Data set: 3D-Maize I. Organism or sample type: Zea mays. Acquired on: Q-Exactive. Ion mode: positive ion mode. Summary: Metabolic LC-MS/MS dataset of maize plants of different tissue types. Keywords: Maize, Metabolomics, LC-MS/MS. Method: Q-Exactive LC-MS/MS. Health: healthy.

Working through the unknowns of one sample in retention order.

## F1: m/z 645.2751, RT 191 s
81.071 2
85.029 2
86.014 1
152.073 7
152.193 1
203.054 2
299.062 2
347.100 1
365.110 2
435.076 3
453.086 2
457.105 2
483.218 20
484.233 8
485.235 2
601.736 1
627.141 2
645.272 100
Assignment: Tentative composition C28H46NaO15+. A better scan would help confirm this.

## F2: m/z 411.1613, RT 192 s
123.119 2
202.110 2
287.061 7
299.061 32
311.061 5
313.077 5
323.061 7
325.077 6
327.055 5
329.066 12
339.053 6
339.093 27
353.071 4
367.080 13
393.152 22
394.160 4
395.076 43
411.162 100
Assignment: Neutral losses: H2O to 393.152. Tentative composition C18H28NaO9+. Another ion of the same compound would help confirm this. Some main peaks are unassigned, so the spectrum may be mixed.

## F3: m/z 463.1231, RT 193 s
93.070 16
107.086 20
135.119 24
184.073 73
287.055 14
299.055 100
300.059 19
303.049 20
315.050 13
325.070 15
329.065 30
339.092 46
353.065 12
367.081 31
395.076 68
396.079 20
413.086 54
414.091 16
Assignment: By mass alone: 107.086 C8H11+, 93.070 C7H9+. Formula: undetermined. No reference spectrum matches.

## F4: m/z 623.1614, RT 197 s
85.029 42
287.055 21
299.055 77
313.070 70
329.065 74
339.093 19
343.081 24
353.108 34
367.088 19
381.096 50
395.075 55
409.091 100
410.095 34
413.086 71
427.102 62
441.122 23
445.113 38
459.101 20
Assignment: Neutral losses: C12H20O10 to 299.055. Fragments: 409.091 C22H17O8+, 299.055 C16H11O6+. C28H31O16+; most likely C28H30O16 as [M+H]+. No structure assigned. Confidence 0.84.

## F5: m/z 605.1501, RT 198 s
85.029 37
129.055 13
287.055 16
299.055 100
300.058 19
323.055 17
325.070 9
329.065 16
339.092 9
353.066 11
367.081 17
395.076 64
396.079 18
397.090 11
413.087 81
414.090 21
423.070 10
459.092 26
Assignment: Neutral losses: C6H10O4 to 459.092. Assigned ions: 459.092 C22H19O11+, 413.087 C21H17O9+, 395.076 C21H15O8+, 367.081 C20H15O7+, 299.055 C16H11O6+, 85.029 C4H5O2+. C28H29O15+; most likely C28H28O15 as [M+H]+. No structure assigned. Confidence 0.81.

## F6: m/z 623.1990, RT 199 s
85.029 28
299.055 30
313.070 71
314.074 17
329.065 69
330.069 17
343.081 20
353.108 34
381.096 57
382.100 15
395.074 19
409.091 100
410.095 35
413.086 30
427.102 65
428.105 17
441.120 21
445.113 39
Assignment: Peaks explained: 445.113 C22H21O10+, 427.102 C22H19O9+, 381.096 C21H17O7+, 353.108 C13H21O11+, 329.065 C17H13O7+, 313.070 C17H13O6+. C29H35O15+; most likely C29H34O15 as [M+H]+. No structure assigned. Confidence 0.76.

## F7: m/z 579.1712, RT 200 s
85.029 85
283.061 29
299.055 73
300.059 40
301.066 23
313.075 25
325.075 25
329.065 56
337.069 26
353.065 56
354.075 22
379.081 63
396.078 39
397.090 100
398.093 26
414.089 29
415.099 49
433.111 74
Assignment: Peaks explained: 353.065 C19H13O7+, 329.065 C17H13O7+, 299.055 C16H11O6+, 85.029 C4H5O2+. C27H31O14+; most likely C27H30O14 as [M+H]+. No structure assigned. Likely class: Flavonoids. Confidence 0.99.

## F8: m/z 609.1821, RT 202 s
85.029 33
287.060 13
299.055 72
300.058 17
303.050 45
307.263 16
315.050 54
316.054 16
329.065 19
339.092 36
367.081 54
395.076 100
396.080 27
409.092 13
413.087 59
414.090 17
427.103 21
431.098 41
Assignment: The ion is C28H33O15+. Confidence 0.99.

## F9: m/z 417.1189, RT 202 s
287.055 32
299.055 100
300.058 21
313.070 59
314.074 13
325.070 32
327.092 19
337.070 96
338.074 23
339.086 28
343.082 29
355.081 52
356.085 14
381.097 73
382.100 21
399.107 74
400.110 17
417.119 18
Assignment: Peaks explained: 399.107 C21H19O8+, 381.097 C21H17O7+, 355.081 C19H15O7+, 337.070 C19H13O6+, 313.070 C17H13O6+, 299.055 C16H11O6+. Tentatively CC1OC(c2c(O)cc(O)c3c(=O)cc(-c4ccc(O)c(O)c4)oc23)CC(O)C1O or a related isomer (C21H20O9, [M+H]+). Likely class: Flavonoids. Confidence 0.51.
Possible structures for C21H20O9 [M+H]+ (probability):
  6% CC1OC(c2c(O)cc(O)c3c(=O)cc(-c4ccc(O)c(O)c4)oc23)CC(O)C1O
  4% CC1OC(c2c(O)cc3oc(-c4ccc(O)c(O)c4)cc(=O)c3c2O)CC(O)C1O
  90% none of these

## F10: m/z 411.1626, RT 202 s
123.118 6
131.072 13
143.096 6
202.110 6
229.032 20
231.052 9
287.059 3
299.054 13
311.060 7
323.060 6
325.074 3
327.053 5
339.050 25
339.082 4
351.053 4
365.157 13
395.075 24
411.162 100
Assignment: Neutral losses: CH2O2 to 365.157. Tentative composition C18H28NaO9+. Another ion of the same compound would help confirm this.

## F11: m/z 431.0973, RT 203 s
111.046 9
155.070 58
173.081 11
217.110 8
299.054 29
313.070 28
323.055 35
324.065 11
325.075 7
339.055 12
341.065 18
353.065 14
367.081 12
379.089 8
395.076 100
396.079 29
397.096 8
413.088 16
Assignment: Neutral losses: H2O to 413.088, 2 H2O to 395.076, CH2O2 + H2O to 367.081, C5H8O4 to 299.054. Fragment formulas: 395.076 C21H15O8+, 341.065 C18H13O7+, 323.055 C18H11O6+, 313.070 C17H13O6+, 299.054 C16H11O6+, 155.070 C8H11O3+. C21H19O10+; most likely C21H18O10 as [M+H]+. No structure assigned. Likely class: Flavonoids. Confidence 0.82.
Possible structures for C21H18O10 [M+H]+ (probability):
  12% Derhamnosylmaysin, CC1OC(c2c(O)cc3oc(-c4ccc(O)c(O)c4)cc(=O)c3c2O)C(O)C(O)C1=O
  88% none of these

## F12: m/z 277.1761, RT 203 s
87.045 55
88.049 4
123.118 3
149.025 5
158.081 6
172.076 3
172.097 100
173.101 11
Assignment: Assigned ions: 172.097 C8H14NO3+, 158.081 C7H12NO3+, 87.045 C4H7O2+. Tentative composition C12H25N2O5+. Confidence 0.90.

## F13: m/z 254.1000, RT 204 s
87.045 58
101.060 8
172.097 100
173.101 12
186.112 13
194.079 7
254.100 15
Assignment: Main product ions: 186.112 C9H16NO3+, 172.097 C8H14NO3+, 101.060 C5H9O2+, 87.045 C4H7O2+. Tentatively 2-[acetyl(2-acetyloxyethyl)amino]ethyl acetate, CC(=O)OCCN(CCOC(C)=O)C(C)=O (C10H17NO5, [M+Na]+). Likely class: Carboxylic acids and derivatives. Confidence 0.65.
Possible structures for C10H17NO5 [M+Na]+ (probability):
  65% 2-[acetyl(2-acetyloxyethyl)amino]ethyl acetate, CC(=O)OCCN(CCOC(C)=O)C(C)=O
  35% none of these

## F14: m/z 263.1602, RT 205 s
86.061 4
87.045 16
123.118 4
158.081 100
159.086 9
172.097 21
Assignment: Neutral losses: C3H9NO2 to 172.097. Tentative composition C11H23N2O5+. Another ion of the same compound would help confirm this. Confidence 0.87.

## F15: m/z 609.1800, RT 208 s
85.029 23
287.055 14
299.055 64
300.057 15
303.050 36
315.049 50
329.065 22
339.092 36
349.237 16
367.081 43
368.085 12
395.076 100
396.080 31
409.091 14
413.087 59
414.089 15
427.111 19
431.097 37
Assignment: The ion is C28H33O15+. Confidence 0.99.

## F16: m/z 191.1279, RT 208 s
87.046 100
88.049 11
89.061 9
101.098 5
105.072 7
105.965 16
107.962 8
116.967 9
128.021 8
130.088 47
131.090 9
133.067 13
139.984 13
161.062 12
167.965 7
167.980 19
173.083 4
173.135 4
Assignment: C9H19O4+; most likely C9H18O4 as [M+H]+. No structure assigned. Some main peaks are unassigned, so the spectrum may be mixed.

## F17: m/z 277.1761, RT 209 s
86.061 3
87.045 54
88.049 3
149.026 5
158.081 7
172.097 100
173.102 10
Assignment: Main product ions: 172.097 C8H14NO3+, 158.081 C7H12NO3+, 87.045 C4H7O2+. Tentative composition C12H25N2O5+. Confidence 0.90.

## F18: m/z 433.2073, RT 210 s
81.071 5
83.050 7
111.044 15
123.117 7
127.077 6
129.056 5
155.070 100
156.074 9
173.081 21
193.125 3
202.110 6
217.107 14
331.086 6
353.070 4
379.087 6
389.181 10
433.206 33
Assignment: Tentatively 1,4,7,14,17,20-hexaoxacyclohexacosane-8,13,21,26-tetrone, O=C1CCCCC(=O)OCCOCCOC(=O)CCCCC(=O)OCCOCCO1 (C20H32O10, [M+H]+). A better scan would help confirm this. Confidence 0.60.
Possible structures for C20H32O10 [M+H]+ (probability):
  60% 1,4,7,14,17,20-hexaoxacyclohexacosane-8,13,21,26-tetrone, O=C1CCCCC(=O)OCCOCCOC(=O)CCCCC(=O)OCCOCCO1
  40% none of these

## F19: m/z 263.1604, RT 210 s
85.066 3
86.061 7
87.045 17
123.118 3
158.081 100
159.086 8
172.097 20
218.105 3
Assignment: Neutral losses: C3H9NO2 to 172.097. Fragments: 172.097 C8H14NO3+, 158.081 C7H12NO3+. Tentative composition C11H23N2O5+. Confidence 0.80.
Possible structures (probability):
  6% NCCOCCOCCNC(=O)CCCC(=O)O as [M+H]+
  6% 2-(butanoylamino)-5-ethoxy-5-oxopentanoic acid, CCCC(=O)NC(CCC(=O)OCC)C(=O)O as [M+NH4]+
  88% none of these

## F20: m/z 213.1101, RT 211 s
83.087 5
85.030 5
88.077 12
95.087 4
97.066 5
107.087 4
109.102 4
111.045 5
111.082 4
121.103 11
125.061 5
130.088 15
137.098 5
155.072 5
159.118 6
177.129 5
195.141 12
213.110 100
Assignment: The ion is C9H18NaO4+. Another ion of the same compound would help confirm this.

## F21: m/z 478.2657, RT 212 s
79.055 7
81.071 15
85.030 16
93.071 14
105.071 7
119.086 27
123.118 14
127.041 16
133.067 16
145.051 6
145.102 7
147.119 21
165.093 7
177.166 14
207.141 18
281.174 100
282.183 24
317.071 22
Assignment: C22H40NO10+; most likely C22H36O10 as [M+NH4]+. No structure assigned. A better scan would help confirm this. Confidence 0.87.
Possible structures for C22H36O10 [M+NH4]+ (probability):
  30% C=CC(C)(CCC=C(C)C)OC1OC(COC(=O)CC(C)(O)CC(=O)O)C(O)C(O)C1O
  70% none of these

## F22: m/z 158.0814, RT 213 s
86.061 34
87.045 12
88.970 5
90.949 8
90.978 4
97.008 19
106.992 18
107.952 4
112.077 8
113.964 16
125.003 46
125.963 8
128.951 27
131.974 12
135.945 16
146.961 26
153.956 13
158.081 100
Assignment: Neutral losses: CH2O2 to 112.077. The ion is C7H12NO3+. Another ion of the same compound would help confirm this. Some main peaks are unassigned, so the spectrum may be mixed.

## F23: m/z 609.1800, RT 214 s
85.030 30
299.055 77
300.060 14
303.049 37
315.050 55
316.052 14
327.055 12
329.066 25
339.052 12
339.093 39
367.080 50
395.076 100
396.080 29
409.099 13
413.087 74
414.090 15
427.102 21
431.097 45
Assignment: Main product ions: 431.097 C21H19O10+, 413.087 C21H17O9+, 367.080 C20H15O7+, 339.093 C12H19O11+, 315.050 C16H11O7+, 299.055 C16H11O6+. The ion is C28H33O15+. Likely class: Flavonoids. Confidence 0.99.

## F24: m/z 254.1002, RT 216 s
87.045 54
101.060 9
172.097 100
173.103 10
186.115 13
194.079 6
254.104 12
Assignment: Fragments: 194.079 C8H13NNaO3+, 172.097 C8H14NO3+, 101.060 C5H9O2+, 87.045 C4H7O2+. Tentatively 2-[acetyl(2-acetyloxyethyl)amino]ethyl acetate, CC(=O)OCCN(CCOC(C)=O)C(C)=O (C10H17NO5, [M+Na]+). Confidence 0.65.
Possible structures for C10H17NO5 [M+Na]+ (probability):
  65% 2-[acetyl(2-acetyloxyethyl)amino]ethyl acetate, CC(=O)OCCN(CCOC(C)=O)C(C)=O
  35% none of these

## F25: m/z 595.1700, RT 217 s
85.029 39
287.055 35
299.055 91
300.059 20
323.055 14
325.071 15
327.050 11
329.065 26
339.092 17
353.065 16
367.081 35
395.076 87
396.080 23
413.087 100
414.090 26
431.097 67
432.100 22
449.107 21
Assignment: By mass alone: 85.029 C4H5O2+. Formula: undetermined. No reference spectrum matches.
